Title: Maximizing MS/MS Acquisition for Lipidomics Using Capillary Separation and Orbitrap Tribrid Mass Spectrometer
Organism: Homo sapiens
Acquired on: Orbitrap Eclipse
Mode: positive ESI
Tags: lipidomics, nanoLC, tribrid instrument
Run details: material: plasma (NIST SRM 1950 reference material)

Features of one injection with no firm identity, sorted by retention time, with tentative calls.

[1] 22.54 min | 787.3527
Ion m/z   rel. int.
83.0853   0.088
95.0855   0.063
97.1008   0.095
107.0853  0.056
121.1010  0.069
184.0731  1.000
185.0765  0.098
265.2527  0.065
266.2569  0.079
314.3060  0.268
Small ions: 121.1010 C9H13+, 107.0853 C8H11+, 97.1008 C7H13+, 95.0855 C7H11+, 83.0853 C6H11+. Formula: undetermined. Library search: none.

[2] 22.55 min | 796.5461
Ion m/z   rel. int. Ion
86.0959   0.250     C5H12N+
146.9811  0.502     C2H5NaO4P+
184.0725  0.246
377.2664  0.053
465.2367  0.214     C23H39NaO6P+
502.3278  0.040
591.4975  0.094     C37H67O5+
613.4798  1.000
737.4724  0.165     C39H71NaO9P+ (C3H9N lost)
796.5439  0.115     C42H80NNaO9P+ precursor
Probably PC 34:2;O, C42H80NO9P, as [M+Na]+. This scan alone may not settle the call. (p = 0.88)

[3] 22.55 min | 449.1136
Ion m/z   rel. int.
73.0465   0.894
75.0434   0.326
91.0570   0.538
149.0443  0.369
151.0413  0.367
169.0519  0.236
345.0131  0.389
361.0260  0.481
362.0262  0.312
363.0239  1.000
Small ions: 149.0443 C5H9O5+, 75.0434 C3H7O2+. Formula: undetermined. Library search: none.

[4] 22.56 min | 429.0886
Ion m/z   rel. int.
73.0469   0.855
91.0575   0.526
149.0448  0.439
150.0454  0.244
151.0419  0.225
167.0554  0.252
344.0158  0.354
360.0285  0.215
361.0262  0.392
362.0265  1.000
Formula: undetermined. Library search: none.

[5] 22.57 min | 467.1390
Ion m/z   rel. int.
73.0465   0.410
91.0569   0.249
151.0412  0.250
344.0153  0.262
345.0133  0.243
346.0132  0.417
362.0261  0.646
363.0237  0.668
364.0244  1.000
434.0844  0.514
Formula: undetermined. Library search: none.

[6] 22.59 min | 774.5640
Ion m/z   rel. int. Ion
86.0962   0.054     C5H12N+
184.0733  1.000     C5H15NO4P+
185.0765  0.240
186.0776  0.100
C42H81NO9P+; most likely C42H80NO9P as [M+H]+. No structure assigned. (p = 0.83)

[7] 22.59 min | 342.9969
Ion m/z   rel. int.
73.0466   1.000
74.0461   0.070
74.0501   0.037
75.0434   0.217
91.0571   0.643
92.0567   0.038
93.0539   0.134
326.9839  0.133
Reads as siloxane background ion. (p = 0.95)

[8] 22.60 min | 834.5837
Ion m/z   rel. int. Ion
86.0962   0.037
184.0731  1.000     C5H15NO4P+
185.0764  0.135
186.0776  0.110
A weak lead: PC 36:2;O3, C44H84NO11P, [M+H]+. (p = 0.50)
